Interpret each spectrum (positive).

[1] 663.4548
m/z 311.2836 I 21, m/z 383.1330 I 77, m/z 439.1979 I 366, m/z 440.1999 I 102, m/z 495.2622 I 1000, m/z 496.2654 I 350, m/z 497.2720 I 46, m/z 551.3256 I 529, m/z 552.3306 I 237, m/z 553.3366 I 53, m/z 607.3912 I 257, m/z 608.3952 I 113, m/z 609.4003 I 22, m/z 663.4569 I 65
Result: The ion is C42H64O4P+. This scan alone may not settle the call. Retention time: 8.3 min.

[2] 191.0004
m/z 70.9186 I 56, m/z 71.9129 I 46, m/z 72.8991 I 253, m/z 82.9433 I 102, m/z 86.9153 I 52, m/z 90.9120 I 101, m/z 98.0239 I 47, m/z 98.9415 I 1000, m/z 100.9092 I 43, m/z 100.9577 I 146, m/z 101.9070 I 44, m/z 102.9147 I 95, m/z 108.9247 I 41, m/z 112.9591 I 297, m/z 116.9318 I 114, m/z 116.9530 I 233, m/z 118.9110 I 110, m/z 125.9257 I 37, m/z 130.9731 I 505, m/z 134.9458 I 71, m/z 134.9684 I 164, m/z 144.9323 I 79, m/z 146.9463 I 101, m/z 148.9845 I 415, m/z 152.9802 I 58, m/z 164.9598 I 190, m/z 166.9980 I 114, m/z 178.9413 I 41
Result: Reads as inorganic or metal-containing ion. Confidence 0.80. Retention time: 9.5 min.

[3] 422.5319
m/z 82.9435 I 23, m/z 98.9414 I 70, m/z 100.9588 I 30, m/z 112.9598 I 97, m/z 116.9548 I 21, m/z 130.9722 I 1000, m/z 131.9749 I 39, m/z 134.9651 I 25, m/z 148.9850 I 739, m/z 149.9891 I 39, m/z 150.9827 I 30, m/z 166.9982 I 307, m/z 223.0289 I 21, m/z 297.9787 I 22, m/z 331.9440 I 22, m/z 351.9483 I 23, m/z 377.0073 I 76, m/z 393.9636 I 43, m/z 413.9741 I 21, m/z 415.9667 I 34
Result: Reads as inorganic or metal-containing ion. Confidence 0.80. Retention time: 9.6 min.

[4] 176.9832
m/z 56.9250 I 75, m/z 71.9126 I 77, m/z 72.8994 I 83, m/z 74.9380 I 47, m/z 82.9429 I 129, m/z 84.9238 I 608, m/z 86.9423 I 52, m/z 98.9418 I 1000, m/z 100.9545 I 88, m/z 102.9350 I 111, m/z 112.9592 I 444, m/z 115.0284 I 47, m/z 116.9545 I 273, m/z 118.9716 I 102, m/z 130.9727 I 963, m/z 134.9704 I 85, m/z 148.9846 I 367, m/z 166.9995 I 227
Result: Reads as inorganic or metal-containing ion. Confidence 0.80. Retention time: 9.5 min.

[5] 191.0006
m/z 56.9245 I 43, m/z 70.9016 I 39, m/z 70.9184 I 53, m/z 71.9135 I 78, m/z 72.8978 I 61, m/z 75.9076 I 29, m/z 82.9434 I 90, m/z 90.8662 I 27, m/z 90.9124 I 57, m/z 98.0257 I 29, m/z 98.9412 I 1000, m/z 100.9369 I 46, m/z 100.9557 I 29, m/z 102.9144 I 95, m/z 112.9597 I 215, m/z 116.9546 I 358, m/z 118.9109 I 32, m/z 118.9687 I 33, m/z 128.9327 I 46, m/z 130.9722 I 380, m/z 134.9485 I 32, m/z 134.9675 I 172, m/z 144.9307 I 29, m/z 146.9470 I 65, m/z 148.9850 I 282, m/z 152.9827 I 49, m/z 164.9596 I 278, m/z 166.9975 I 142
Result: Reads as inorganic or metal-containing ion. Confidence 0.80. Retention time: 9.6 min.

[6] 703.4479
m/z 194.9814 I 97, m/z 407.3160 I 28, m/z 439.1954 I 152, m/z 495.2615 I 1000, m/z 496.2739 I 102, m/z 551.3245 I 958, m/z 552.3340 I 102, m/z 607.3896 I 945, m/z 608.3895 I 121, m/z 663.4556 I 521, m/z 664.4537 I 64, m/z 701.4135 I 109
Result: Best ion formula, uncertain: C42H65NaO5P+. Confidence 0.87. Retention time: 8.5 min.
Peak assignments: 663.4556 C42H64O4P+ (loss of HNaO); 552.3340 C32H50NaO4P+•; 551.3245 C32H49NaO4P+; 496.2739 C30H41O4P+•; 194.9814 C6H5NaO4P+

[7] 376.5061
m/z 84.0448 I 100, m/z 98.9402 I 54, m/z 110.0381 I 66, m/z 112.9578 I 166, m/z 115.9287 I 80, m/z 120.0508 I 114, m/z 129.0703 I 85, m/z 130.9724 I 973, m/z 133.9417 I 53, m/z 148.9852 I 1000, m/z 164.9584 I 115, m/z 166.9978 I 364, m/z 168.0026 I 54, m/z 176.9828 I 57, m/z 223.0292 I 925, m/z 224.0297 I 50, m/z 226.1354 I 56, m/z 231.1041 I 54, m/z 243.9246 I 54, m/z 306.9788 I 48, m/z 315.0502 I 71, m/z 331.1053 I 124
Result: Reads as inorganic or metal-containing ion. This scan alone may not settle the call. Confidence 0.68. Retention time: 9.5 min.

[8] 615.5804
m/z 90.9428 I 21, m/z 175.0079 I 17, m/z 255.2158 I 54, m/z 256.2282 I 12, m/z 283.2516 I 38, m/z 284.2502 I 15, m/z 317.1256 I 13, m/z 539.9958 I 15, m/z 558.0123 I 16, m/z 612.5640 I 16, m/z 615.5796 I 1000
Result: Best ion formula, uncertain: C38H76N2NaO2+. This scan alone may not settle the call. Retention time: 8.9 min.

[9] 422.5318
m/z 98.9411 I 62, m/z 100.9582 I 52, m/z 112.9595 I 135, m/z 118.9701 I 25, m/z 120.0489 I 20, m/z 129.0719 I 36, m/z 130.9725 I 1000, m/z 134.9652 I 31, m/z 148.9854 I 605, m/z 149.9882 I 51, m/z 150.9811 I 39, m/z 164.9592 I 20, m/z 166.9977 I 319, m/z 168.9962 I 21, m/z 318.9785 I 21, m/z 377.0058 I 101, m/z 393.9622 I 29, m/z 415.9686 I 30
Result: Reads as inorganic or metal-containing ion. Confidence 0.80. Retention time: 9.5 min.

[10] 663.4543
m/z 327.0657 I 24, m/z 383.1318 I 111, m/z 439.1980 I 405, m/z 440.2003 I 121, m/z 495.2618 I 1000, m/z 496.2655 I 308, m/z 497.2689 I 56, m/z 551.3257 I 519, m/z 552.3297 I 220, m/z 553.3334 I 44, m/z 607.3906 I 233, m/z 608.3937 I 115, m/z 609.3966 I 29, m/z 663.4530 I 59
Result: The ion is C42H64O4P+. This scan alone may not settle the call. Retention time: 8.4 min.

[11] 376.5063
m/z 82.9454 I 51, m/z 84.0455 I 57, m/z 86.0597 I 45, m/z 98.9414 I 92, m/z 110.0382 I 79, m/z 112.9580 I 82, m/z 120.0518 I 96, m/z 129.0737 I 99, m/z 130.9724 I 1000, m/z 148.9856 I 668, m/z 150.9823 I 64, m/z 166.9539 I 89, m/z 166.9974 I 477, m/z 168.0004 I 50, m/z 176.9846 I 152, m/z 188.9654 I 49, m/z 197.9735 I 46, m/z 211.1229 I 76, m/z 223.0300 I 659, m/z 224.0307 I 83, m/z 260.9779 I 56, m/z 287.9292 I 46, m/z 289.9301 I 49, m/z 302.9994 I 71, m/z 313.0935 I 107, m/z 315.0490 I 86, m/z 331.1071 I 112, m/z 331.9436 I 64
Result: Reads as inorganic or metal-containing ion. This scan alone may not settle the call. Confidence 0.78. Retention time: 9.6 min.

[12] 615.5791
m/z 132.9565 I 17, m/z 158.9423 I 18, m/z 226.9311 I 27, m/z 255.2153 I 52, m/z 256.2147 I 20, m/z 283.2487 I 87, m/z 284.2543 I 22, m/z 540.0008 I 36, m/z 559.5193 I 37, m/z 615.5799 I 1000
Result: Best ion formula, uncertain: C38H76N2NaO2+. This scan alone may not settle the call. Retention time: 8.8 min.

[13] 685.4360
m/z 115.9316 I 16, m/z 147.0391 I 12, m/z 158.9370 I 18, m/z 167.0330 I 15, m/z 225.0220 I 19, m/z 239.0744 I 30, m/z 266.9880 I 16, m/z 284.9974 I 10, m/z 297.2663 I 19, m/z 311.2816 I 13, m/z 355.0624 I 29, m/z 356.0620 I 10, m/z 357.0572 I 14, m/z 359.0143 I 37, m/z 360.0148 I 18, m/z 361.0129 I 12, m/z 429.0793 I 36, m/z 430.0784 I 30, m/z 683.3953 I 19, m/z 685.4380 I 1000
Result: The ion is C42H63NaO4P+. Another ion of the same compound would help confirm this. Retention time: 8.9 min.

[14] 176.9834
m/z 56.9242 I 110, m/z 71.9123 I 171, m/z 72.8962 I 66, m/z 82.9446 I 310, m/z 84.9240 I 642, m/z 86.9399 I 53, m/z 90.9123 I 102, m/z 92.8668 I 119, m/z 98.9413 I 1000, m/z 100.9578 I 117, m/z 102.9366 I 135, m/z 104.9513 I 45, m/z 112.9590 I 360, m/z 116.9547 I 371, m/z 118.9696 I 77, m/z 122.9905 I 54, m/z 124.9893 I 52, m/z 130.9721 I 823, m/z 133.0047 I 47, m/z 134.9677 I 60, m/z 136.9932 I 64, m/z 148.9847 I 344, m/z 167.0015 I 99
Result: Reads as inorganic or metal-containing ion. Confidence 0.80. Retention time: 9.6 min.

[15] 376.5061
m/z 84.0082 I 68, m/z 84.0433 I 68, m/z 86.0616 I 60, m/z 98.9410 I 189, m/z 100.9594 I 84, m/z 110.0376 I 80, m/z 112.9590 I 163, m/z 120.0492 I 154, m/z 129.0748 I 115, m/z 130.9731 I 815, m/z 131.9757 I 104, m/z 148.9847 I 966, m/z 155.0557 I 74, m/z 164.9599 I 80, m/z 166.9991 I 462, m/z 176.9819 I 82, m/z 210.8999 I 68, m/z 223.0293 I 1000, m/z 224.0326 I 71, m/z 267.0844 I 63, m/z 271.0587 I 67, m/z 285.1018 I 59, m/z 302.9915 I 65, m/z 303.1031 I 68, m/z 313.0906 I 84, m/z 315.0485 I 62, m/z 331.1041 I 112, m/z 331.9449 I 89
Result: Reads as inorganic or metal-containing ion. This scan alone may not settle the call. Confidence 0.74. Retention time: 9.5 min.

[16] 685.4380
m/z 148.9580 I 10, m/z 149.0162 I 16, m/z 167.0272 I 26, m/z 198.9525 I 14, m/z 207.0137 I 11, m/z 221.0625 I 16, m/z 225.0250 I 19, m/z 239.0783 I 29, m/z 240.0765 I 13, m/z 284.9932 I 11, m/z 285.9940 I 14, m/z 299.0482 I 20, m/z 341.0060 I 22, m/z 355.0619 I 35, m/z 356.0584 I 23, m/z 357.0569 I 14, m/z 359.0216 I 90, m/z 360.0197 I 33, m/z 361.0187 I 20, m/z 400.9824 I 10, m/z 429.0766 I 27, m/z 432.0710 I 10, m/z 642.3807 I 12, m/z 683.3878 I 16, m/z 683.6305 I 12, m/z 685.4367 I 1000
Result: Best ion formula, uncertain: C42H63NaO4P+. Another ion of the same compound would help confirm this. Retention time: 8.9 min.

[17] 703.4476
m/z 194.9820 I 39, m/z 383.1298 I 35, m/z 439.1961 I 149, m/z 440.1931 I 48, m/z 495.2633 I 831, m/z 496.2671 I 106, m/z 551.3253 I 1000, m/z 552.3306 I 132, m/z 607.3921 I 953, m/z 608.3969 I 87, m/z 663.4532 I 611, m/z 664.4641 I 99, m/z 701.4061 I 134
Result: Best ion formula, uncertain: C42H65NaO5P+. Confidence 0.87. Retention time: 8.5 min.
Peak assignments: 607.3921 C38H56O4P+ (loss of C4H9NaO); 551.3253 C32H49NaO4P+; 495.2633 C28H41NaO4P+

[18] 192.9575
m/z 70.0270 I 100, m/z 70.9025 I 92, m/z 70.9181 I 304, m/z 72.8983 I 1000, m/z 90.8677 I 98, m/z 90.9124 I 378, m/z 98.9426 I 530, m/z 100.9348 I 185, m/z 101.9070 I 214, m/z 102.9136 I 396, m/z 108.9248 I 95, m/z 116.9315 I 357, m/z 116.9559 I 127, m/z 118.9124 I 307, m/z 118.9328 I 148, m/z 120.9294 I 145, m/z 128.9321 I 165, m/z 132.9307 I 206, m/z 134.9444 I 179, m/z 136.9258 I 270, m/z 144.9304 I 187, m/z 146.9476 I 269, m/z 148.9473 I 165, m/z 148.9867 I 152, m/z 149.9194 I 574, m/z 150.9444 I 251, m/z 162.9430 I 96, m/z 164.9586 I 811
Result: Reads as inorganic or metal-containing ion. Confidence 0.80. Retention time: 9.4 min.

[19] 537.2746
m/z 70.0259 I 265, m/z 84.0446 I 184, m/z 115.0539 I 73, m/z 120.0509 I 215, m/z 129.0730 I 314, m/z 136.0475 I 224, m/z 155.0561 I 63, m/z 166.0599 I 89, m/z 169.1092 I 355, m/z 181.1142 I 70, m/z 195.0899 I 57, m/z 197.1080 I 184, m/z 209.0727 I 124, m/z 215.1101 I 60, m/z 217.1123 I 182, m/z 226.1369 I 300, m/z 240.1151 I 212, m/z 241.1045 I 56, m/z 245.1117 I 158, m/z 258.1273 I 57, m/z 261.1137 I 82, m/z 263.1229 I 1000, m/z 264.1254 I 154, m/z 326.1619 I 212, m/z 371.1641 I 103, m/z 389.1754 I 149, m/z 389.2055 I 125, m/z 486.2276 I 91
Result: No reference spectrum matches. No formula scored well. By mass alone: 115.0539 C9H7+, 84.0446 C4H6NO+. Commonly read as 84.0446 (glutamate or glutamine fragment), though other structures fit. Retention time: 9.4 min.

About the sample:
Sample origin: Staphylococcus sp.
Acquired on: impact HD
Medium: TSB
Extract: SPE HLB, 100% MeOH elution
Setting: human skin isolate
Material: culture extract of skin isolate
Dataset: Human Skin Microbiome Isolates
